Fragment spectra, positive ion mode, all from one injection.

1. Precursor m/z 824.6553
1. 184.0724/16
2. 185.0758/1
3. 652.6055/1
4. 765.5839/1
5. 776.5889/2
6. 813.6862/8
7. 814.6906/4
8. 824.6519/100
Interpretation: C48H91NO7P+; most likely C48H90NO7P as [M+H]+. No structure assigned. (p = 0.86). Observed at 453 s.

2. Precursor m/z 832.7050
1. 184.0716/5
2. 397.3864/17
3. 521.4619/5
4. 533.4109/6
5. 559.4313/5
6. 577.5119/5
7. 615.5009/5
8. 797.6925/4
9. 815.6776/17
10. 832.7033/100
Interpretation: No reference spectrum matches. No formula scored well. Neutral losses: NH3 to 815.6776. Observed at 525 s.

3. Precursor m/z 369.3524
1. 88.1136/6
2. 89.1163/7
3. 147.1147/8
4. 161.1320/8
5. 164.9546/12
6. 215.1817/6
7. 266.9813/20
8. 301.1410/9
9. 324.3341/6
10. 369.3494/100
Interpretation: Tentative composition C27H45+. The call may need more than this one scan. Observed at 502 s.

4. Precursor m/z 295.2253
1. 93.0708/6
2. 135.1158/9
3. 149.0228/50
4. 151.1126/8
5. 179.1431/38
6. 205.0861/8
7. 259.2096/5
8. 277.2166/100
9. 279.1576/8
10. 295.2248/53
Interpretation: Main product ions: 277.2166 C18H29O2+, 179.1431 C12H19O+, 151.1126 C10H15O+, 135.1158 C10H15+. C18H31O3+; most likely C18H30O3 as [M+H]+. No structure assigned. (p = 0.84). Observed at 567 s.

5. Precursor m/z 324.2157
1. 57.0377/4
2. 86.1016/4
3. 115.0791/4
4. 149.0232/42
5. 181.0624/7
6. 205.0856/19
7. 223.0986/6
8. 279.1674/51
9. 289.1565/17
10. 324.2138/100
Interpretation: Tentative composition C18H30NO4+. A better scan would help confirm this. Observed at 471 s.

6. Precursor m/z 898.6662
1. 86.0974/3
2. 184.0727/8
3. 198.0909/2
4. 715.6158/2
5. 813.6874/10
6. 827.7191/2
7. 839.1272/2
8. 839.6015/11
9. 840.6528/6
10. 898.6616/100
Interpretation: Tentative composition C54H93NO7P+. Observed at 458 s.

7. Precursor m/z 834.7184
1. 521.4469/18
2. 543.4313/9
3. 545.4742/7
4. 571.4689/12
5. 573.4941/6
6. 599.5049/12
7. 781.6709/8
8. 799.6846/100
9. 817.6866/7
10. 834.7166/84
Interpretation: Tentative composition C51H96NO7+. Observed at 518 s.

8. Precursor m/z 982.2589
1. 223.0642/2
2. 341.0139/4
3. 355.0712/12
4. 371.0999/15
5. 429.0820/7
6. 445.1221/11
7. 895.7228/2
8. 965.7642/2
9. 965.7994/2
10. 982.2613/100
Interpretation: Likely siloxane background ion. A better scan would help confirm this. (p = 0.93). Observed at 498 s.

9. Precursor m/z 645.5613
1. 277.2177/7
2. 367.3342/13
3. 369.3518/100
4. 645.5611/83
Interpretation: Tentatively the lipid CE 18:4 (C45H72O2, [M+H]+). (p = 0.60). Observed at 544 s.

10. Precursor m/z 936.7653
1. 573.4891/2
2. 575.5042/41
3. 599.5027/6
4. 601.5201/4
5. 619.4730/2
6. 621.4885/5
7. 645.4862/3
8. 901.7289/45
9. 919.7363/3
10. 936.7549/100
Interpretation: Main product ions: 901.7289 C59H97O6+, 575.5042 C37H67O4+. Tentative composition C59H102NO7+. Observed at 543 s.

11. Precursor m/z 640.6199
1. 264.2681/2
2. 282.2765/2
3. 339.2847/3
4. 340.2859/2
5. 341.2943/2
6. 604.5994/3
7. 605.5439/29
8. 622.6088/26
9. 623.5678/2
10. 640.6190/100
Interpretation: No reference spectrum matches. No formula scored well. Neutral losses: H2O to 622.6088, 2 H2O to 604.5994. Observed at 494 s.

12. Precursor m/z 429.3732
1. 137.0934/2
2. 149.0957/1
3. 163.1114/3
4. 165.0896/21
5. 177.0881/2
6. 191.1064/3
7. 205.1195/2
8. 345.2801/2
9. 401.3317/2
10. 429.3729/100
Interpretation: Ion formula C29H49O2+; adduct and structure open. Observed at 509 s.

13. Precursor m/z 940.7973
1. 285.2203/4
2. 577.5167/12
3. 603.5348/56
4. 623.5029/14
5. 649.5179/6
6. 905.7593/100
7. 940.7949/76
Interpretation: Tentative composition C59H106NO7+. Observed at 564 s.

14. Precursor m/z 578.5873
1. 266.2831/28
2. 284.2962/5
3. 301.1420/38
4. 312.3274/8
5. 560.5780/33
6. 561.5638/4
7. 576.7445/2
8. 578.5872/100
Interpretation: Ion formula C38H76NO2+; adduct and structure open. (p = 1.00). Observed at 484 s.
Possible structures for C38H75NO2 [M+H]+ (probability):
- N-[(E,2S,3R)-3-hydroxyoctadec-4-en-2-yl]icosanamide, CCCCCCCCCCCCCC=CC(O)C(C)NC(=O)CCCCCCCCCCCCCCCCCCC 0.30
- N-[(E,2R)-1-hydroxyoctadec-4-en-2-yl]icosanamide, CCCCCCCCCCCCCC=CCC(CO)NC(=O)CCCCCCCCCCCCCCCCCCC 0.05
- something else 0.65

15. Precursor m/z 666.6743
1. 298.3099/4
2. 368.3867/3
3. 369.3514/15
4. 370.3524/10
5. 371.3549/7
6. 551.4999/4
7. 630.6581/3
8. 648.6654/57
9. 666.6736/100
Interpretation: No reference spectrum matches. Tentative formulas, best first: C43H88NO3+, score 0.95. If right, neutral C43H87NO3, [M+H]+. Neutral losses: H2O to 648.6654. Observed at 549 s.

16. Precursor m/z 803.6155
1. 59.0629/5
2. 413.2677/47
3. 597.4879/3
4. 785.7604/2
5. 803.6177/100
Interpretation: Tentative composition C50H84NaO6+. Observed at 561 s.

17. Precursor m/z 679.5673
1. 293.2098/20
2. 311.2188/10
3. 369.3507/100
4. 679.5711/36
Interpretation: Tentative composition C45H75O4+. A better scan would help confirm this. (p = 0.83). Observed at 527 s.

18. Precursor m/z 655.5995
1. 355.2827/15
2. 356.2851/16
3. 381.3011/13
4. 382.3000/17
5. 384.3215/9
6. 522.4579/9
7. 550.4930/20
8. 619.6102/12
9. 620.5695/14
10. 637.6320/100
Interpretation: Ion formula C39H79N2O5+; adduct and structure open. Another ion of the same compound would help confirm this. Observed at 505 s.

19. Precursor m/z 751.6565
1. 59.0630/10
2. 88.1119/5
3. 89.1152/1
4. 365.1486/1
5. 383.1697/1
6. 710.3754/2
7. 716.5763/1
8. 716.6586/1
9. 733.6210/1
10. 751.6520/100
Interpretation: Ion formula C45H87N2O6+; adduct and structure open. Another ion of the same compound would help confirm this. Observed at 551 s.

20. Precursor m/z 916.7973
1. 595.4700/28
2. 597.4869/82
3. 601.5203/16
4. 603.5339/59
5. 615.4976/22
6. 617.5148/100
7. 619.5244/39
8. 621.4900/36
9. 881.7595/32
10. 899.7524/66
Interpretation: C57H106NO7+; most likely C57H102O7 as [M+NH4]+. No structure assigned. Observed at 576 s.

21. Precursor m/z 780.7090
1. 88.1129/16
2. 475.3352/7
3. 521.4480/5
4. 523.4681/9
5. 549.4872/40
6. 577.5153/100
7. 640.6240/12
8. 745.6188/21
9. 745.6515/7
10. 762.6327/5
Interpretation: Main product ions: 640.6240 C40H82NO4+, 577.5153 C37H69O4+, 549.4872 C35H65O4+. Tentative composition C48H94NO6+. Observed at 551 s.

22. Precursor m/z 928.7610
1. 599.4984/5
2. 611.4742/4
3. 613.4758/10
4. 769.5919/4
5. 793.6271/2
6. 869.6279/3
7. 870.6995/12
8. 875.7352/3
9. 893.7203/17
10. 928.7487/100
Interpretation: Tentative composition C57H102NO8+. The call may need more than this one scan. Observed at 498 s.

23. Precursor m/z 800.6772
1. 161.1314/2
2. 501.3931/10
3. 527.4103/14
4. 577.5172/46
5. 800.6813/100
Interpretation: Tentative composition C50H90NO6+. Observed at 577 s.

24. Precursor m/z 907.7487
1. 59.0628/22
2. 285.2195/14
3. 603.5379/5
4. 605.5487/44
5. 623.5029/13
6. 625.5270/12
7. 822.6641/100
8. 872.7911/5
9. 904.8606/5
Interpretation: Tentative composition C57H99N2O6+. Another ion of the same compound would help confirm this. Observed at 579 s.

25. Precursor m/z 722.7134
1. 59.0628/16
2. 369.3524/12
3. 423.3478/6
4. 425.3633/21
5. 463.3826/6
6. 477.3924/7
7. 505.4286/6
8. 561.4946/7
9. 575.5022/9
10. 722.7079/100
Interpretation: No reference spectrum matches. No formula scored well. Observed at 542 s.

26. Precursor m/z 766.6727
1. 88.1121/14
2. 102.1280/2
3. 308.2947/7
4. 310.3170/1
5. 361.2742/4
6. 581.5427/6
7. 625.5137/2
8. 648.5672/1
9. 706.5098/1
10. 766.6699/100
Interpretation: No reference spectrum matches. No formula scored well. Low-mass fragments fit 102.1280 C6H16N+, 88.1121 C5H14N+. Observed at 527 s.

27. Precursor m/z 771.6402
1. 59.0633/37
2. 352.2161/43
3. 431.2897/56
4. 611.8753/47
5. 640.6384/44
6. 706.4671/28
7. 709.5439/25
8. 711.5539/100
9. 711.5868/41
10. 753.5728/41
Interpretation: Ion formula C51H83N2O3+; adduct and structure open. Another ion of the same compound would help confirm this. Observed at 551 s.

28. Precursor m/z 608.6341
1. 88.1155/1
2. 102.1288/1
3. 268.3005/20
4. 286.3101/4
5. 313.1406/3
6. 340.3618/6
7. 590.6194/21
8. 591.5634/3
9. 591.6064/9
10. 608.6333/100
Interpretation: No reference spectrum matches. Tentative formulas, best first: C40H82NO2+, score 0.91. Neutral losses: NH3 to 591.6064. Observed at 537 s.

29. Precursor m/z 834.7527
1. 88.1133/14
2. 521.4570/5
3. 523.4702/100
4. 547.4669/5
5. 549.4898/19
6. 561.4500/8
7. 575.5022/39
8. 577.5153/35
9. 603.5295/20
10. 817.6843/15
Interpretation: Fragments: 575.5022 C37H67O4+, 523.4702 C33H63O4+. Tentative composition C52H100NO6+. (p = 0.63). Observed at 575 s.

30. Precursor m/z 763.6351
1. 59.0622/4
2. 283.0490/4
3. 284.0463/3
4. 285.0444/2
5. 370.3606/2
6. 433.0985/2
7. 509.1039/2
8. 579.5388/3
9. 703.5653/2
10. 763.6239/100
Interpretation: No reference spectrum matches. No formula scored well. Observed at 513 s.

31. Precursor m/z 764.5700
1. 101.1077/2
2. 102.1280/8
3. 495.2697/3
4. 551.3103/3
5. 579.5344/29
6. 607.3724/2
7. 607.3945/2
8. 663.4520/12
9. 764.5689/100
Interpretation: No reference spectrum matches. No formula scored well. Low-mass fragments fit 102.1280 C6H16N+, 101.1077 C5H13N2+. Observed at 456 s.

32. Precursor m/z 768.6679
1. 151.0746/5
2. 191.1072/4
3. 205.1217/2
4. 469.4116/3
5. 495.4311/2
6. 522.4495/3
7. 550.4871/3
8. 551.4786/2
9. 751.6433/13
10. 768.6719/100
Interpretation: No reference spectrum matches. No formula scored well. Neutral losses: NH3 to 751.6433. Observed at 570 s.

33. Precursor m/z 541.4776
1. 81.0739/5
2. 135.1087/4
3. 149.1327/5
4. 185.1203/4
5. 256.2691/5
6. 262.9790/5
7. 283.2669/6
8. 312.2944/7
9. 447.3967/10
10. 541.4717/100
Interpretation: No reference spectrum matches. No formula scored well. Low-mass fragments fit 149.1327 C11H17+. Observed at 577 s.

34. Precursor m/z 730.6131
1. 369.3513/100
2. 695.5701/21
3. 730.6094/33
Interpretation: Probably CE 22:6;O, C49H76O3, as [M+NH4]+. (p = 0.85). Observed at 547 s.

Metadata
Run type: pooled QC
Method: QTOF positive mode
Title: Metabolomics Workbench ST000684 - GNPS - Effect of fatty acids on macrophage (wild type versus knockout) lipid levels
